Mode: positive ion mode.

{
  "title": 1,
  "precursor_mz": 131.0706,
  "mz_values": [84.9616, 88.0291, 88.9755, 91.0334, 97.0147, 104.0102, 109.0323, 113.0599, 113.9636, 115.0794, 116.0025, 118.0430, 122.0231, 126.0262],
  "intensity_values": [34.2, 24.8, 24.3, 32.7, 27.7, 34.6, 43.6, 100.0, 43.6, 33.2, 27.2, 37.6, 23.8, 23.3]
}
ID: Composition C6H11O3+; not identified further. Some main peaks are unassigned, so the spectrum may be mixed. Elutes at 66 s.

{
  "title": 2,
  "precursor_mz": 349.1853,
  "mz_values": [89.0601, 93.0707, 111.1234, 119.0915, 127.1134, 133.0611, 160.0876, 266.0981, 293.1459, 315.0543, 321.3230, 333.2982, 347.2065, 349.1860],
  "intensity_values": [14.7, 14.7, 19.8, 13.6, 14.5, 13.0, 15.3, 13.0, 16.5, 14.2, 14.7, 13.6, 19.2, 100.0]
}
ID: Low-mass fragments fit 127.1134 C8H15O+, 93.0707 C7H9+, 89.0601 C4H9O2+. Possible markers: 89.0601 (polyethylene glycol unit). No formula scored well. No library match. Elutes at 583 s.

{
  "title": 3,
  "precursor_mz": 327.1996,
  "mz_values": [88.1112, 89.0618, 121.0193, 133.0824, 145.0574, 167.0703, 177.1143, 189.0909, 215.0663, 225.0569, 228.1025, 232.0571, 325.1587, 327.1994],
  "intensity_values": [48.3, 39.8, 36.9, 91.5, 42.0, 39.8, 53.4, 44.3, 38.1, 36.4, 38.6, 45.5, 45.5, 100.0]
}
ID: Ion formula probably C14H31O8+. This scan alone may not settle the call. Some main peaks are unassigned, so the spectrum may be mixed. Elutes at 138 s.

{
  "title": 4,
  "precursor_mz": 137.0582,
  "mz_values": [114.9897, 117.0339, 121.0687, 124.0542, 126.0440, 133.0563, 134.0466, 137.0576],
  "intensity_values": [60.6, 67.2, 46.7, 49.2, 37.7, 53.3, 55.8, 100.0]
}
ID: Composition C6H10NaO2+; not identified further. Another ion of the same compound would help confirm this. Some main peaks are unassigned, so the spectrum may be mixed. Elutes at 92 s.

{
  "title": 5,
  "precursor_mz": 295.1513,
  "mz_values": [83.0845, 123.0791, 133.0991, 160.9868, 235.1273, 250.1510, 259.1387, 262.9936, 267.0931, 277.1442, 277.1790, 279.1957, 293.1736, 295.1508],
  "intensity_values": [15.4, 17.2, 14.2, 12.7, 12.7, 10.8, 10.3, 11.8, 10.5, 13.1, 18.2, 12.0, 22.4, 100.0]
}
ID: Ion formula probably C14H24NaO5+. The call may need more than this one scan. Elutes at 214 s.

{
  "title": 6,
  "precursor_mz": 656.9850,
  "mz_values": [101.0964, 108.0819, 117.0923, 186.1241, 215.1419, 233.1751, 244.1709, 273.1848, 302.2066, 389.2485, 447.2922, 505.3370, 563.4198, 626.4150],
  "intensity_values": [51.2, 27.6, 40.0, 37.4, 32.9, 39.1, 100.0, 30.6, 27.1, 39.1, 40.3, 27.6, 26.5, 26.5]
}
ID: Low-mass fragments fit 117.0923 C6H13O2+, 108.0819 C7H10N+. No formula scored well. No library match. Elutes at 486 s.

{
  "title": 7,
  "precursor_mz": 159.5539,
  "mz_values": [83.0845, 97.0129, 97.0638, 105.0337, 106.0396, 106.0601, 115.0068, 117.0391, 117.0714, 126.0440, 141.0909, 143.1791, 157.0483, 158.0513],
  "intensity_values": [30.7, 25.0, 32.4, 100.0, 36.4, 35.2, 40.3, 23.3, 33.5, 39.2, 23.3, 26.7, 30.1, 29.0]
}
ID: No formula scored well. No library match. Elutes at 252 s.

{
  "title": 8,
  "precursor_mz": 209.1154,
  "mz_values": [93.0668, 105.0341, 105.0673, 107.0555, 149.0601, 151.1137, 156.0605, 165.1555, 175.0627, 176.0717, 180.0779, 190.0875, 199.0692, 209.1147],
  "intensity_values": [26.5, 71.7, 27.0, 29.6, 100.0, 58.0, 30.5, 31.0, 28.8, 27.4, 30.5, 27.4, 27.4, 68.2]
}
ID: No formula scored well. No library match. Elutes at 235 s.

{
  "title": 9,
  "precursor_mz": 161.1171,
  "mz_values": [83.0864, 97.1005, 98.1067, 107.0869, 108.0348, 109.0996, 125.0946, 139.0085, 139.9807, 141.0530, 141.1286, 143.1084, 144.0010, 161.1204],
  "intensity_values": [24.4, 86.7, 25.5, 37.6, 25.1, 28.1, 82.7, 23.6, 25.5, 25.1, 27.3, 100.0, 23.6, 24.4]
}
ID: Likely formula C8H16O3 ([M+H]+, ion C8H17O3+). Elutes at 169 s.

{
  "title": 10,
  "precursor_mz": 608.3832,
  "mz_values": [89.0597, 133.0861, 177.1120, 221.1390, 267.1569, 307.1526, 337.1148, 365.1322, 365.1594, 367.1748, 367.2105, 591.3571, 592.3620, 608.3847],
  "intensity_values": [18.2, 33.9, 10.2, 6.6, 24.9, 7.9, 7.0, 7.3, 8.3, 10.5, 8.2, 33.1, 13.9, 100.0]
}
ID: [M+NH4]+ of C26H54O14; a weak lead is HO-PEG13-OH, OCCOCCOCCOCCOCCOCCOCCOCCOCCOCCOCCOCCOCCO or something close to it. Estimated probability 0.57. Elutes at 180 s.
Fragment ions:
- m/z 89.0597 C4H9O2+
- m/z 133.0861 C6H13O3+
- m/z 177.1120 C8H17O4+
- m/z 221.1390 C10H21O5+
- m/z 267.1569 C15H23O4+
- m/z 307.1526 C17H23O5+
- m/z 365.1322 C11H25O13+
- m/z 591.3571 C26H55O14+
- m/z 608.3847 C26H58NO14+ precursor
Possible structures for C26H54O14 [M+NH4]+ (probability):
- HO-PEG13-OH, OCCOCCOCCOCCOCCOCCOCCOCCOCCOCCOCCOCCOCCO, p=0.43
- other, p=0.57

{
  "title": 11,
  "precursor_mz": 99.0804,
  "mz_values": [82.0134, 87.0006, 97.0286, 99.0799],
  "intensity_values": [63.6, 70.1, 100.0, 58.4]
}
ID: Ion formula probably C6H11O+. May be an in-source fragment. Elutes at 210 s.

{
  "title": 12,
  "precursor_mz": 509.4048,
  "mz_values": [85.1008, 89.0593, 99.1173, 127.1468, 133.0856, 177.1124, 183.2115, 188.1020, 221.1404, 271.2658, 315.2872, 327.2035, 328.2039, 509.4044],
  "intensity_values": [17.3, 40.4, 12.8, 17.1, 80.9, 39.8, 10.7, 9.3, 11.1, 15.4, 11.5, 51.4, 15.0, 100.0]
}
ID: Likely formula C27H56O8 ([M+H]+, ion C27H57O8+). Estimated probability 0.85. Elutes at 404 s.
Fragment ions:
- m/z 85.1008 C6H13+
- m/z 99.1173 C7H15+
- m/z 127.1468 C9H19+
- m/z 183.2115 C13H27+
- m/z 271.2658 C17H35O2+
- m/z 315.2872 C19H39O3+
- m/z 327.2035 C14H31O8+
- m/z 509.4044 C27H57O8+ precursor
Possible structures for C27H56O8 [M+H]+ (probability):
- CCCCCCCCCCCCCOCCOCCOCCOCCOCCOCCOCCO, p=0.27
- CC(C)CCCCCCCCCCOCCOCCOCCOCCOCCOCCOCCO, p=0.11
- other, p=0.62

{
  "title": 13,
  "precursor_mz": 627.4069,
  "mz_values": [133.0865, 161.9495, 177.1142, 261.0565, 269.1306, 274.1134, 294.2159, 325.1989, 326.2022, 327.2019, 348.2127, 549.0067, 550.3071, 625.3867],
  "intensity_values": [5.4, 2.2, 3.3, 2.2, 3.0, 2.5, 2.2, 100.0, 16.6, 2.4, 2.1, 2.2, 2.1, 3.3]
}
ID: Ion formula probably C32H60NaO10+. Estimated probability 0.87. Elutes at 411 s.
Fragment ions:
- m/z 133.0865 C6H13O3+

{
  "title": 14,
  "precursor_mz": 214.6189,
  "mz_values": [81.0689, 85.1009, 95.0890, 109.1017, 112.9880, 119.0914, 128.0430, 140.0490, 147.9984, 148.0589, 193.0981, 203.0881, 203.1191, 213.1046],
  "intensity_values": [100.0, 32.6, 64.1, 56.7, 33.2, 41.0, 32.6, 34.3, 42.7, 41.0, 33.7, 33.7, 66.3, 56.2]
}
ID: No formula scored well. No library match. Elutes at 283 s.

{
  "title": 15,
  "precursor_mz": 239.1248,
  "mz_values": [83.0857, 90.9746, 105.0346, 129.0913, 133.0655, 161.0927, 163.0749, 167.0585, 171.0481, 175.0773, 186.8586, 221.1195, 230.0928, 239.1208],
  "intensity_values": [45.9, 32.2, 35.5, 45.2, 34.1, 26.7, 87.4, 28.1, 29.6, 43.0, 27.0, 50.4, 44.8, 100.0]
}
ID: Low-mass fragments fit 83.0857 C6H11+. No formula scored well. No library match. Elutes at 187 s.

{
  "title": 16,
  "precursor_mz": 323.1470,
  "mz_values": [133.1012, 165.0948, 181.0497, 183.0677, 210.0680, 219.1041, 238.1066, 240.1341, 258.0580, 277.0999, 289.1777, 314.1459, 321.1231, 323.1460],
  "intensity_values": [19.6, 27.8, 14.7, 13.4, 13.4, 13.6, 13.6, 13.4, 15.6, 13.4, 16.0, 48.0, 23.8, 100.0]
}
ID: Low-mass fragments fit 133.1012 C10H13+. No formula scored well. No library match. Elutes at 174 s.

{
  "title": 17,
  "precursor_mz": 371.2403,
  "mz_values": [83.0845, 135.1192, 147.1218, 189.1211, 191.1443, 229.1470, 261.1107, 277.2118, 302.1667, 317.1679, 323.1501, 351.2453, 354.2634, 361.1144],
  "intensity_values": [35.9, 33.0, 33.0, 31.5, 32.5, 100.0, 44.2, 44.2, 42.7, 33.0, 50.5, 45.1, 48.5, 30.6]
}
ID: Low-mass fragments fit 83.0845 C6H11+. No formula scored well. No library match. Elutes at 308 s.

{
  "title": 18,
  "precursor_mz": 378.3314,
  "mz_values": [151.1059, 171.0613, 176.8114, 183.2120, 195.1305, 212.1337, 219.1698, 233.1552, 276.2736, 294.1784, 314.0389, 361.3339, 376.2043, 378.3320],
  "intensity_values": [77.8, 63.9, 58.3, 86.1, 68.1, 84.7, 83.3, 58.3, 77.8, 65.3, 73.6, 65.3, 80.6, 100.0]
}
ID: Ion formula probably C22H45NNaO2+. Another ion of the same compound would help confirm this. Some main peaks are unassigned, so the spectrum may be mixed. Elutes at 438 s.

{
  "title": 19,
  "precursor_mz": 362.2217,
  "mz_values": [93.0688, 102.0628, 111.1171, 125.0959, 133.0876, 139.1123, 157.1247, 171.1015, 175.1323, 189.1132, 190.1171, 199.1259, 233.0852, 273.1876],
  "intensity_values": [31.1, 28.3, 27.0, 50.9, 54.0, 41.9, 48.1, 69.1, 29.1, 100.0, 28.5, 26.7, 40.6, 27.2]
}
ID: Low-mass fragments fit 111.1171 C8H15+. No formula scored well. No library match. Elutes at 194 s.

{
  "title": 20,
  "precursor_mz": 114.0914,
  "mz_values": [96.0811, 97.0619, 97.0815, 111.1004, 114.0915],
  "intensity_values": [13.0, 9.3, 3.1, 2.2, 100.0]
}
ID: Composition C6H12NO+; not identified further. This scan alone may not settle the call. Elutes at 444 s.

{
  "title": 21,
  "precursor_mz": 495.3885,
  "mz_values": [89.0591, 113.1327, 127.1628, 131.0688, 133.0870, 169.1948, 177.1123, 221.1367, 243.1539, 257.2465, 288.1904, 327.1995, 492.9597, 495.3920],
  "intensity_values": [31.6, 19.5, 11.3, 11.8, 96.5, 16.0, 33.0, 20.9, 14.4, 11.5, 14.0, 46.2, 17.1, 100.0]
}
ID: Ion formula probably C26H55O8+. Estimated probability 0.57. Elutes at 388 s.
Fragment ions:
- m/z 89.0591 C4H9O2+
- m/z 113.1327 C8H17+
- m/z 133.0870 C6H13O3+
- m/z 169.1948 C12H25+
- m/z 177.1123 C8H17O4+
- m/z 221.1367 C10H21O5+
- m/z 257.2465 C16H33O2+
- m/z 327.1995 C14H31O8+
- m/z 495.3920 C26H55O8+ precursor
Possible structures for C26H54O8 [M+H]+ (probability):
- Dodecylheptaglycol, CCCCCCCCCCCCOCCOCCOCCOCCOCCOCCOCCO, p=0.38
- other, p=0.62

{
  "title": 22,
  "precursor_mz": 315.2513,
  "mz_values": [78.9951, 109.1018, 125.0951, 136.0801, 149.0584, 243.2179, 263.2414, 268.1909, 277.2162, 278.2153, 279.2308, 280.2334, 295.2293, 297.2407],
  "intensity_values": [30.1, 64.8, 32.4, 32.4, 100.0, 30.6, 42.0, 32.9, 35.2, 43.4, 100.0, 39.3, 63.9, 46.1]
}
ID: Composition C18H35O4+; not identified further. This scan alone may not settle the call. Some main peaks are unassigned, so the spectrum may be mixed. Elutes at 315 s.

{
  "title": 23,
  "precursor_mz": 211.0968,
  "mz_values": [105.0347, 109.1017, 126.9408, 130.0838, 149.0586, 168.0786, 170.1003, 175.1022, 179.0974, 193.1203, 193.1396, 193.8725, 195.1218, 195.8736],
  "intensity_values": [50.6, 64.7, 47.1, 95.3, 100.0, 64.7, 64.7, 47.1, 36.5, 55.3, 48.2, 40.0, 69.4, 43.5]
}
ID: Ion formula probably C11H15O4+. Some main peaks are unassigned, so the spectrum may be mixed. Elutes at 489 s.

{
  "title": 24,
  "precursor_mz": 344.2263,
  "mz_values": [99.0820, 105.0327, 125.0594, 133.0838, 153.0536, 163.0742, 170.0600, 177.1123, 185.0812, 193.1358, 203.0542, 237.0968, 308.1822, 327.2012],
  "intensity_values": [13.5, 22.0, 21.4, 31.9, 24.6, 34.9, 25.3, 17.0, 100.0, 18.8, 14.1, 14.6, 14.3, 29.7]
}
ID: Mass differences fit NH3 to 327.2012. Low-mass fragments fit 99.0820 C6H11O+. No formula scored well. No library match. Elutes at 133 s.

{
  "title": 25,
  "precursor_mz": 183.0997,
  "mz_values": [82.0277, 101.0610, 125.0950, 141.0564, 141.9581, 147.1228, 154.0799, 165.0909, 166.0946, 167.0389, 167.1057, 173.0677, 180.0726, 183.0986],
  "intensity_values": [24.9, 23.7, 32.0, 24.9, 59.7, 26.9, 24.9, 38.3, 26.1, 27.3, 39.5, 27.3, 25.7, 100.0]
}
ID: Mass differences fit HCl to 147.1228. Low-mass fragments fit 147.1228 C5H15N4O+, 101.0610 C5H9O2+. No formula scored well. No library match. Elutes at 237 s.

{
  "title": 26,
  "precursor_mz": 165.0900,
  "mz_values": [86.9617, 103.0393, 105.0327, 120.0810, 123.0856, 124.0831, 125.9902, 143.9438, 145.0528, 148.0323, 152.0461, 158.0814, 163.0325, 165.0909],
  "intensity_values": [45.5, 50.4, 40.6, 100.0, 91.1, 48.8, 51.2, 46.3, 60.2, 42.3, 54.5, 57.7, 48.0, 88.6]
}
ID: Low-mass fragments fit 120.0810 C8H10N+. Possible markers: 120.0810 (phenylalanine immonium). No formula scored well. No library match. Elutes at 97 s.

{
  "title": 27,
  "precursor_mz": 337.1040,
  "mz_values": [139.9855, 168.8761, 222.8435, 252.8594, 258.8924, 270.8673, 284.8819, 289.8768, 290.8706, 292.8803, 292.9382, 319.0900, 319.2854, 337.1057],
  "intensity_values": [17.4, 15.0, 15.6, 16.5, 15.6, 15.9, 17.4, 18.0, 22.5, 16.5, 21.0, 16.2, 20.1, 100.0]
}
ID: Ion formula probably C18H18NaO5+. Another ion of the same compound would help confirm this. Some main peaks are unassigned, so the spectrum may be mixed. Elutes at 600 s.

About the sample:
Species: Homo sapiens
MS platform: maXis (Bruker Daltonics maXis series)
Preparation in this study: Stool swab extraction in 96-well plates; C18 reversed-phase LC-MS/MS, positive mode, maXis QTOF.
Material: human stool
Project: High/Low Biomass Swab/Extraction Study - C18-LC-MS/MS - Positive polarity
